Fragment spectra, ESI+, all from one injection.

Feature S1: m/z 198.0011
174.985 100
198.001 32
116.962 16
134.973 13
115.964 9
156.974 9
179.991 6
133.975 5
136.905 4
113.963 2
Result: Likely inorganic or metal-containing ion. (p = 0.80). tR 0.3 min.

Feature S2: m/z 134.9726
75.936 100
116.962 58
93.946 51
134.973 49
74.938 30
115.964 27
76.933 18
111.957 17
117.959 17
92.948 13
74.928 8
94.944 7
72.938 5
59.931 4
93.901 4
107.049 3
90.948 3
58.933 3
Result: Likely inorganic or metal-containing ion. (p = 0.80). tR 0.3 min.

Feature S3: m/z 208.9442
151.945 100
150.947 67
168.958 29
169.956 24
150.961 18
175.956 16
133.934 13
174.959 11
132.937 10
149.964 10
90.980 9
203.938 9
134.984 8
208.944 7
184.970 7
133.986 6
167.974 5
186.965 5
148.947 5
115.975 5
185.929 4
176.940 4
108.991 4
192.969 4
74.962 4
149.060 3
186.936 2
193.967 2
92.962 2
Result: Likely inorganic or metal-containing ion. (p = 0.80). tR 0.3 min.

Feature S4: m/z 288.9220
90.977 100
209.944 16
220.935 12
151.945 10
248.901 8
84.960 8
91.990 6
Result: Likely inorganic or metal-containing ion. (p = 0.80). tR 0.3 min.

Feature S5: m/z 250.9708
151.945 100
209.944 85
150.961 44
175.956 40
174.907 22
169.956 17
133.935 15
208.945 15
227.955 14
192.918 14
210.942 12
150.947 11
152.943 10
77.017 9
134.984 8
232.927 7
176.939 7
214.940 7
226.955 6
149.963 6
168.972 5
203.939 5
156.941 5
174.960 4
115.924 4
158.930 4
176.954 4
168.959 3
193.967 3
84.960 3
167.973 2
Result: Likely inorganic or metal-containing ion. (p = 0.80). tR 0.3 min.

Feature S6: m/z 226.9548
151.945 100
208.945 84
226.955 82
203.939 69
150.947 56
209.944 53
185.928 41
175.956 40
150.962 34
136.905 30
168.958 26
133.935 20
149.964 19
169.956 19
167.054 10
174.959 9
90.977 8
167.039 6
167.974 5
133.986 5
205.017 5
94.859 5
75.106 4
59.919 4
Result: Likely inorganic or metal-containing ion. (p = 0.80). tR 0.3 min.

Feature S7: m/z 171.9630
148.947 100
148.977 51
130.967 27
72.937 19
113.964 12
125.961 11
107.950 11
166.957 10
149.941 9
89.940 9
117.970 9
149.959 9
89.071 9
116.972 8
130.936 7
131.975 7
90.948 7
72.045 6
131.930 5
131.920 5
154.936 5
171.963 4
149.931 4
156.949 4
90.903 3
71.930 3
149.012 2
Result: Likely inorganic or metal-containing ion. (p = 0.80). tR 0.3 min.

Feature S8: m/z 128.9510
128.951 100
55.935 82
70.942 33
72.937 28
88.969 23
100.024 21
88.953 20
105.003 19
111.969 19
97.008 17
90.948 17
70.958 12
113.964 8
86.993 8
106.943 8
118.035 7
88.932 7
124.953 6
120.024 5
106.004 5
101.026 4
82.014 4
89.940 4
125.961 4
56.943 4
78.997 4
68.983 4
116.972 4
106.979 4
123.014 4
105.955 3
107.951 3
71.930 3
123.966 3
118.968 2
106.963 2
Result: Likely inorganic or metal-containing ion. (p = 0.80). tR 0.3 min.

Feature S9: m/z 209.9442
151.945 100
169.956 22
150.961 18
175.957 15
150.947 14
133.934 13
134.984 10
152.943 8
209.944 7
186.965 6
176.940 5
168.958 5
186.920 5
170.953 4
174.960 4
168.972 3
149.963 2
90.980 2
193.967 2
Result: Likely inorganic or metal-containing ion. (p = 0.80). tR 0.3 min.

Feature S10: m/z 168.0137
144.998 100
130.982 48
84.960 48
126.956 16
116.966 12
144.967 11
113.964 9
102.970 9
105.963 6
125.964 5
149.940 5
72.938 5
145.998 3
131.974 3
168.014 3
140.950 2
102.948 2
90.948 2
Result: Likely inorganic or metal-containing ion. (p = 0.80). tR 0.3 min.

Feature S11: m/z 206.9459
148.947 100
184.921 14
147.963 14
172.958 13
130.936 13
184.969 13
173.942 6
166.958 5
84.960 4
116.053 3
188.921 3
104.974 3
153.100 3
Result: Likely inorganic or metal-containing ion. (p = 0.80). tR 0.3 min.

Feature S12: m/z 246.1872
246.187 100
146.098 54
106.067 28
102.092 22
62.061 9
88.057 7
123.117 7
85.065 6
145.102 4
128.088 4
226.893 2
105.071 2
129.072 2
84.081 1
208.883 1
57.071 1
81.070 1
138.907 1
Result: No confident formula. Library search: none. tR 0.3 min.

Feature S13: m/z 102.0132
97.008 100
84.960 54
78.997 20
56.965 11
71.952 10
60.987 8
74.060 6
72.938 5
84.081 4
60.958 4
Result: Likely inorganic or metal-containing ion. (p = 0.80). tR 0.4 min.

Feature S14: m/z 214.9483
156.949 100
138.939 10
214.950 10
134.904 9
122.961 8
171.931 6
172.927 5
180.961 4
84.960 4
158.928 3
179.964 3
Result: Likely inorganic or metal-containing ion. (p = 0.80). tR 0.4 min.

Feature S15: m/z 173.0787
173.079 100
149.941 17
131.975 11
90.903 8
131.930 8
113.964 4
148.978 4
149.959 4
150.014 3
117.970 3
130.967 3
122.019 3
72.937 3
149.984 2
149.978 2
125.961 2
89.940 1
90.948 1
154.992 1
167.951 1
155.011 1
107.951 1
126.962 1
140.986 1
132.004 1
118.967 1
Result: Best ion formula, uncertain: C6H14NaO4+. Another ion of the same compound would help confirm this. tR 0.4 min.

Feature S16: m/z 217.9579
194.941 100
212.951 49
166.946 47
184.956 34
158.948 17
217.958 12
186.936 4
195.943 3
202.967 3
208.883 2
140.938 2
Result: Likely inorganic or metal-containing ion. (p = 0.80). tR 0.4 min.

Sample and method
MS platform: Q Exactive
Preparation in this study: Sigma standard mixtures with sulfadimethoxine as internal standard; C18 reversed-phase UHPLC on Thermo Q Exactive, LC-MS/MS, 5 µL injection.
Run details: method: C18 reversed-phase UHPLC, Q Exactive, LC-MS/MS; material: Sigma chemical standard mixture; run type: standard
Study: ONR - Primary - Standards
